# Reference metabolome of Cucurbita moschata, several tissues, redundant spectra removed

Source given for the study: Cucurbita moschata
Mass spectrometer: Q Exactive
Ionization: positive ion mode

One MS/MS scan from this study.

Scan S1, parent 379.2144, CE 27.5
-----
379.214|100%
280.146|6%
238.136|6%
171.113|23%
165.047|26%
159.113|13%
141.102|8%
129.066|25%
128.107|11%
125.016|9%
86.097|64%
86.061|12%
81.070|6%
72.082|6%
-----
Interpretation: Small ions: 171.113 C8H15N2O2+, 159.113 C7H15N2O2+, 141.102 C7H13N2O+, 129.066 C5H9N2O2+, 128.107 C7H14NO+, 86.097 C5H12N+, 86.061 C4H8NO+, 81.070 C6H9+. Commonly read as 86.097 (leucine or isoleucine immonium), though other structures fit. Formula: undetermined. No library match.
